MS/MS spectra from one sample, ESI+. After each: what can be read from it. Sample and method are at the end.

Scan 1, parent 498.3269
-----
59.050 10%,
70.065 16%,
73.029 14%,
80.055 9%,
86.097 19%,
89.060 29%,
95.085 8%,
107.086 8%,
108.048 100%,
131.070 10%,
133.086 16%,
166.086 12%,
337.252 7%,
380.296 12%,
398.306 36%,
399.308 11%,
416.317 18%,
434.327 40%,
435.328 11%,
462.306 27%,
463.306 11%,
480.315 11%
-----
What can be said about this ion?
Ion C27H48NO5S+, likely [M+H]+ of C27H47NO5S; structure open. tR 3.3 min.
Fragment ions: 480.315 C27H46NO4S+; 462.306 C27H44NO3S+; 398.306 C26H40NO2+; 337.252 C24H33O+; 166.086 C9H12NO2+; 131.070 C6H11O3+; 108.048 C3H10NOS+; 107.086 C8H11+; 95.085 C7H11+; 86.097 C5H12N+; 73.029 C3H5O2+; 70.065 C4H8N+; 59.050 C3H7O+
Possible structures for C27H47NO5S [M+H]+ (probability): CC(CCC(=O)NCCS(C)=O)C1CCC2C3C(O)CC4CC(O)CCC4(C)C3CC(O)C12C 17%; CC(CCC(=O)NCCS(C)=O)C1CCC2C3C(O)C(O)C4CC(O)CCC4(C)C3CCC12C (in silico) 12%; none of these 71%

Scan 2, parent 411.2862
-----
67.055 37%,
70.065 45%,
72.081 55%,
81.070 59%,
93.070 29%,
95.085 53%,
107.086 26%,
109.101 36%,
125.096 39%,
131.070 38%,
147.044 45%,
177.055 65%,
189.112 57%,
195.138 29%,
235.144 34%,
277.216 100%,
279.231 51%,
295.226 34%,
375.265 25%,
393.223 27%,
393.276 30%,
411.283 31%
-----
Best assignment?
Neutral losses: H2O to 393.276, 2 H2O to 375.265. Low-mass fragments fit 109.101 C8H13+, 107.086 C8H11+, 95.085 C7H11+, 93.070 C7H9+, 81.070 C6H9+, 72.081 C4H10N+, 70.065 C4H8N+, 67.055 C5H7+. Often a marker: 70.065 (proline immonium); isomers are possible. Formula: undetermined. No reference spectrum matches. tR 3.5 min.

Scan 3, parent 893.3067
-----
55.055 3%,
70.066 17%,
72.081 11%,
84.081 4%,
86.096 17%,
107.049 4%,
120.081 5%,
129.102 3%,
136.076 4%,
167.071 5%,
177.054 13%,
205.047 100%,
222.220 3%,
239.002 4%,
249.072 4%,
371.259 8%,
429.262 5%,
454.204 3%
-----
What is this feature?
Low-mass fragments fit 86.096 C5H12N+, 72.081 C4H10N+, 70.066 C4H8N+. Often a marker: 86.096 (leucine or isoleucine immonium), 70.066 (proline immonium); isomers are possible. Formula: undetermined. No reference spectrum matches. tR 3.6 min.

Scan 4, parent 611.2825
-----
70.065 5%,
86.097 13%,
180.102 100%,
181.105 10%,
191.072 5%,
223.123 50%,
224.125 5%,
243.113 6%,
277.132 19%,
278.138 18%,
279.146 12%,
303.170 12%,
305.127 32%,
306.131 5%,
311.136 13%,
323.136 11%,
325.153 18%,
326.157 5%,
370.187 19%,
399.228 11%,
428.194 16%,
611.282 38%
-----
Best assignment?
Ion C33H40N4NaO6+, likely [M+Na]+ of C33H40N4O6; structure open. Likely class: Tetrapyrroles and derivatives. Another ion of the same compound would help confirm this. tR 3.7 min.
Fragment ions: 611.282 C33H40N4NaO6+ precursor; 428.194 C24H27N3NaO3+; 370.187 C22H25N3NaO+; 278.138 C15H20NO4+; 223.123 C15H15N2+; 180.102 C10H14NO2+; 86.097 C5H12N+; 70.065 C4H8N+

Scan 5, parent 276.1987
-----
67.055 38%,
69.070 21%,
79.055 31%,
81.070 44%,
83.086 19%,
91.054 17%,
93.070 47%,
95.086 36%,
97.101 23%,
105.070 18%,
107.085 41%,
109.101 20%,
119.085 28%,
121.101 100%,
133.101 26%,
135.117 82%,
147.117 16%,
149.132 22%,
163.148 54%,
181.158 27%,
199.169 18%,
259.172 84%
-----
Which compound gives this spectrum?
Tentative composition C14H30NO2S+. tR 4.1 min.
Fragment ions: 259.172 C14H27O2S+; 199.169 C12H23O2+; 181.158 C12H21O+; 163.148 C12H19+; 149.132 C11H17+; 147.117 C11H15+; 135.117 C10H15+; 133.101 C10H13+; 121.101 C9H13+; 119.085 C9H11+; 109.101 C8H13+; 107.085 C8H11+; 105.070 C8H9+; 97.101 C7H13+; 95.086 C7H11+; 93.070 C7H9+; 91.054 C7H7+; 83.086 C6H11+; 81.070 C6H9+; 79.055 C6H7+; 69.070 C5H9+; 67.055 C5H7+

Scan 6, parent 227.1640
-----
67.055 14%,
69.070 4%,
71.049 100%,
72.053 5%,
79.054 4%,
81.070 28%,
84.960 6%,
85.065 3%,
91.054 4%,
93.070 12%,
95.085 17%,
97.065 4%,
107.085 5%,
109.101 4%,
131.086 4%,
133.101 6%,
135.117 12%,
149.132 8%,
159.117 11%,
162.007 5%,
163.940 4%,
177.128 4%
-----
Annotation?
Tentatively the lipid FA 12:2;O methyl ester (C13H22O3, [M+H]+). tR 4.3 min.
Fragment ions: 159.117 C12H15+; 149.132 C11H17+; 135.117 C10H15+; 133.101 C10H13+; 107.085 C8H11+; 97.065 C6H9O+; 95.085 C7H11+; 93.070 C7H9+; 81.070 C6H9+; 79.054 C6H7+; 71.049 C4H7O+; 67.055 C5H7+

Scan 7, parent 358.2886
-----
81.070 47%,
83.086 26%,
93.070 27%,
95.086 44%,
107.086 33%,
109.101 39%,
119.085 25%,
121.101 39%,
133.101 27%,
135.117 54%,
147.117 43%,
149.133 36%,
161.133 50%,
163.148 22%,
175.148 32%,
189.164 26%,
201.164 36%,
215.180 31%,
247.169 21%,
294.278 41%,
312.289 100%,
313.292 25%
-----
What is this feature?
Low-mass fragments fit 149.133 C11H17+, 147.117 C11H15+, 135.117 C10H15+, 133.101 C10H13+, 121.101 C9H13+, 119.085 C9H11+, 109.101 C8H13+, 107.086 C8H11+, 95.086 C7H11+, 93.070 C7H9+, 83.086 C6H11+, 81.070 C6H9+. Formula: undetermined. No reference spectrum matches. tR 4.4 min.

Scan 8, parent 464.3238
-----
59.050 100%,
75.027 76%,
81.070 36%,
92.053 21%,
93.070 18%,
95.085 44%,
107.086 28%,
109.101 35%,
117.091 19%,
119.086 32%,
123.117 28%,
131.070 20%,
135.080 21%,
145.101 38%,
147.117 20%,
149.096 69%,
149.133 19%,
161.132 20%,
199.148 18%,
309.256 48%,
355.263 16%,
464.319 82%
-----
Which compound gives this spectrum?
Low-mass fragments fit 161.132 C12H17+, 149.133 C11H17+, 147.117 C11H15+, 145.101 C11H13+, 123.117 C9H15+, 119.086 C9H11+, 109.101 C8H13+, 107.086 C8H11+, 95.085 C7H11+, 93.070 C7H9+, 81.070 C6H9+, 59.050 C3H7O+. Formula: undetermined. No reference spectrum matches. tR 4.9 min.

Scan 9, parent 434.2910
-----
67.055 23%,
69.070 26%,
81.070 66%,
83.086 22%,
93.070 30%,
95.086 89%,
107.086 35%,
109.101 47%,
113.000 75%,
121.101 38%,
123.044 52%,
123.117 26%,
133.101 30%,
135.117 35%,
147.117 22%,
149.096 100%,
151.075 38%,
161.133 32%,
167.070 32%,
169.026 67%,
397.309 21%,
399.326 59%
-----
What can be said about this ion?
Tentative composition C25H40NO5+. tR 5.1 min.
Fragment ions: 167.070 C9H11O3+; 161.133 C12H17+; 151.075 C9H11O2+; 149.096 C10H13O+; 147.117 C11H15+; 135.117 C10H15+; 133.101 C10H13+; 123.117 C9H15+; 123.044 C7H7O2+; 121.101 C9H13+; 109.101 C8H13+; 107.086 C8H11+; 95.086 C7H11+; 93.070 C7H9+; 83.086 C6H11+; 81.070 C6H9+; 69.070 C5H9+; 67.055 C5H7+
Possible structures for C25H36O5 [M+NH4]+ (probability): manoalide, CC(=CCCC1=CCC(C2=CC(=O)OC2O)OC1O)CCC1=C(C)CCCC1(C)C 26%; none of these 74%

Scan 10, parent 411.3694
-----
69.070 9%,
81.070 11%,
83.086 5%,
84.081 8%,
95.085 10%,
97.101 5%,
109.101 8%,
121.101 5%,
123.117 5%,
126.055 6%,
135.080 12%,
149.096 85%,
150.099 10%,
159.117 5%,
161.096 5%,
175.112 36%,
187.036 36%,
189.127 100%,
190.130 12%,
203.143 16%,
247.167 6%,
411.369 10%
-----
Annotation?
Low-mass fragments fit 159.117 C12H15+, 123.117 C9H15+, 121.101 C9H13+, 109.101 C8H13+, 95.085 C7H11+, 84.081 C5H10N+, 83.086 C6H11+, 81.070 C6H9+, 69.070 C5H9+. Formula candidates: C23H47N4O2+ (score 0.11, explains 88%). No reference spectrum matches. tR 5.1 min.

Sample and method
Organism or sample type: Mus musculus
Mass spectrometer: Q Exactive
Preparation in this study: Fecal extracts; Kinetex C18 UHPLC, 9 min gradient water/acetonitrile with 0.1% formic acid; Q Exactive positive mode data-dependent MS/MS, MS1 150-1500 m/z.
Method: C18 UHPLC, Q Exactive, positive mode
Strain: C57BL/6N
Material: feces
Dataset: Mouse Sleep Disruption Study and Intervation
Keywords: Sleep Disruption
Repository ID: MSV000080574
